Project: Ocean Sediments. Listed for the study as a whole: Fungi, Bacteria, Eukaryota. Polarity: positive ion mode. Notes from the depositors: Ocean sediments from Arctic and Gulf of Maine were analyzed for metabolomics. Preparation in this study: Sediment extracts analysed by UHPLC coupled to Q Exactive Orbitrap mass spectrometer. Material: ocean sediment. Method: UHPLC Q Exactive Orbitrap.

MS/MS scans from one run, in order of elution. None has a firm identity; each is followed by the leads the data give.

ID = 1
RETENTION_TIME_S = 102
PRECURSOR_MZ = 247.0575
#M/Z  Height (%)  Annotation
72.0814  1.9
75.0447  3.3
86.0969  1.1
98.9846  100.0  H4O4P+
116.9950  4.4
155.0100  1.3
168.9171  6.6
171.9043  5.0
173.0210  28.6  C3H10O6P+ (loss of C3H6O2)
186.9278  29.4
247.0576  4.3  C6H16O8P+ precursor
$$$$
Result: [M+H]+ of C6H15O8P, probably glycero-3-phospho-(1'-glycerol), O=P(O)(OCC(O)CO)OCC(O)CO.
Possible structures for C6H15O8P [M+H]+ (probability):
glycero-3-phospho-(1'-glycerol), O=P(O)(OCC(O)CO)OCC(O)CO: 0.70
O=P(O)(OCC(O)CO)OC(CO)CO: 0.04
other: 0.26

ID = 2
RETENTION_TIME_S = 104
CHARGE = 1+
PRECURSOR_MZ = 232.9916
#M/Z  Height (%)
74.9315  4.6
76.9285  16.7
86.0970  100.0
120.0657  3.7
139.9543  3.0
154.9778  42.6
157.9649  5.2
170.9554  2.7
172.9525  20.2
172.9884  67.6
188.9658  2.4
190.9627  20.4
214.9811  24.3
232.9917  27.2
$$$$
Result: Reads as inorganic or metal-containing ion.

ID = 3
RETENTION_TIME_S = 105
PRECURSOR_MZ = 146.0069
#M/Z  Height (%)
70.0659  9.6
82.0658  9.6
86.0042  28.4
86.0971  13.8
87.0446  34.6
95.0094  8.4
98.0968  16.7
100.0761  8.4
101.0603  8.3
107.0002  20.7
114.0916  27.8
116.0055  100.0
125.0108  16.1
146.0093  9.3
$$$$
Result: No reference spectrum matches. No formula scored well.

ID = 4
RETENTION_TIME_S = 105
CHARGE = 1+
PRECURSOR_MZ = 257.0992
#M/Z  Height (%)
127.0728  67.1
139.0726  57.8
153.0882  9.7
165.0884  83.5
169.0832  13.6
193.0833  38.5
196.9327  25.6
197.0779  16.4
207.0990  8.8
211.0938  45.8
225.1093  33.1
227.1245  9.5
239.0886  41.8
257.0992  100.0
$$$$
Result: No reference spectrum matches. No formula scored well. Mass differences fit H2O to 239.0886, CH2O2 to 211.0938, C2H4O2 to 197.0779, CH2O2 + H2O to 193.0833.

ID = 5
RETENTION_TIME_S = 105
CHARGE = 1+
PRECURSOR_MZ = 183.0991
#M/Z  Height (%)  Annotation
72.0815  4.8
84.0450  5.7
85.0515  9.5
99.0559  7.0  C4H7N2O+ (loss of C2H4N4)
121.0402  5.8
123.0667  6.7  C5H7N4+ (loss of CH4N2O)
127.0727  9.9
137.1074  7.7
139.0728  16.6
165.0660  23.0
165.0885  17.6  C6H9N6+ (loss of H2O)
165.1023  4.6
168.0894  9.7
183.0991  100.0  C6H11N6O+ precursor
$$$$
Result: C6H11N6O+; most likely C6H10N6O as [M+H]+. No structure assigned.

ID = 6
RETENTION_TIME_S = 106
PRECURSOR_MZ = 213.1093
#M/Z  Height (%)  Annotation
70.0658  19.3  C4H8N+
85.0404  1.1
85.0514  8.6
87.0445  6.3
109.0512  13.1  C4H5N4+
116.0708  4.6
127.0728  100.0
139.0726  2.2
151.0726  23.3
153.0883  3.5
168.0753  1.1
169.0831  10.0
181.0831  3.8
213.1090  98.8  C7H13N6O2+ precursor
$$$$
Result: Best ion formula, uncertain: C7H13N6O2+. A better scan would help confirm this.

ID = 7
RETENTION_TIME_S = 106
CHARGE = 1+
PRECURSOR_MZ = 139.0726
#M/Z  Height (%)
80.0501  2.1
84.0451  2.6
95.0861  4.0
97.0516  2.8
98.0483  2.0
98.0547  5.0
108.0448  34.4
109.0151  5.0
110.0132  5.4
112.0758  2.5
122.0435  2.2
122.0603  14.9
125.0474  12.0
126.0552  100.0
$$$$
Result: Best ion formula, uncertain: C4H7N6+. Possibly formed in the source. Some main peaks are unassigned, so the spectrum may be mixed.

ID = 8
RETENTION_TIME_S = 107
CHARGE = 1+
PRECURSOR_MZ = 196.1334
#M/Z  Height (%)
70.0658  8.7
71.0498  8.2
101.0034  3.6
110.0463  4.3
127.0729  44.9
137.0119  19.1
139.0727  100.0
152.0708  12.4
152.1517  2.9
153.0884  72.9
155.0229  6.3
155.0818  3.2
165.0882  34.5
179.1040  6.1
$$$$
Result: Best ion formula, uncertain: C11H18NO2+. Some main peaks are unassigned, so the spectrum may be mixed.

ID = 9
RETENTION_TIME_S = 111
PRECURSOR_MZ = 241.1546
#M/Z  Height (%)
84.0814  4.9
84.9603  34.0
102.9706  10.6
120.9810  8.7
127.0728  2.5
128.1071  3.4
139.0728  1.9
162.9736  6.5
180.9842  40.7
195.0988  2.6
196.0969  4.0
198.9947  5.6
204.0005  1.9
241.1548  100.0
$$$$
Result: Best ion formula, uncertain: C12H21N2O3+. This spectrum alone may not be enough to confirm it.

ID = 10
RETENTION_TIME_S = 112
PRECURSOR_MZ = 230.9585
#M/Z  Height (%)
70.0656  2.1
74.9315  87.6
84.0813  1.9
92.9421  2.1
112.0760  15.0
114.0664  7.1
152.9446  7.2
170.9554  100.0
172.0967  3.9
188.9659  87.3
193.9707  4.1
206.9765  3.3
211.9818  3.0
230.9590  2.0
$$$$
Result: Reads as inorganic or metal-containing ion.

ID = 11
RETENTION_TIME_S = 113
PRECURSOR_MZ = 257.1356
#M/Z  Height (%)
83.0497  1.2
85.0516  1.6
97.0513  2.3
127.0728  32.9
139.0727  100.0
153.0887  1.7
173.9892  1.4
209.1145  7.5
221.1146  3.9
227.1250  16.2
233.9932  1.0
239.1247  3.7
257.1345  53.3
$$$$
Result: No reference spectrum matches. No formula scored well. Mass differences fit CH2O to 227.1250.

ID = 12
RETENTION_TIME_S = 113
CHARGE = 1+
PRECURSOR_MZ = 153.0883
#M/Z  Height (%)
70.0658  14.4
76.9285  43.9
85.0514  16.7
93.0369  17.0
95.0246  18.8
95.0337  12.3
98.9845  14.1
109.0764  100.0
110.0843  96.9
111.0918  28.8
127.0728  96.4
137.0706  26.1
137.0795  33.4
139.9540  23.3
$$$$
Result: The ion is C5H9N6+. A better scan would help confirm this. Some main peaks are unassigned, so the spectrum may be mixed.

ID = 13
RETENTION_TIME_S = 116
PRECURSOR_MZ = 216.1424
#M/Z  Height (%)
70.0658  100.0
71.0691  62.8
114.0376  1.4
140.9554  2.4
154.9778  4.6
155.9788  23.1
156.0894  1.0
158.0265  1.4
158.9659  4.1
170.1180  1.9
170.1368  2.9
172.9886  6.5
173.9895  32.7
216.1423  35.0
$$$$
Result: The ion is C10H19N2O3+. What was isolated is the M+1 isotope of that ion.

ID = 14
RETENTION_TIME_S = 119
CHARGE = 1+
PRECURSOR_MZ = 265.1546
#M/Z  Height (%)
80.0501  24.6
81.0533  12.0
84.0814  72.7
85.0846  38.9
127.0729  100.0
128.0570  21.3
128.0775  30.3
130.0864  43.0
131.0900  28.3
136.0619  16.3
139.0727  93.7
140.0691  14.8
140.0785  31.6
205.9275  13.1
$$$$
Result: C14H21N2O3+; most likely C14H21N2O3 as [M]+. No structure assigned. Some main peaks are unassigned, so the spectrum may be mixed.

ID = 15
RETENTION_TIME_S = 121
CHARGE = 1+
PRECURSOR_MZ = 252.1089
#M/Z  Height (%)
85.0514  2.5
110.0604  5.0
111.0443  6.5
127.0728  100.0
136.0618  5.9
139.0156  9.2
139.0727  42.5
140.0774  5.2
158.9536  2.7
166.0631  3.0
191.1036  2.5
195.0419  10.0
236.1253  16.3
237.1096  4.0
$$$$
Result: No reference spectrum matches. No formula scored well. Small ions: 136.0618 C5H6N5+.
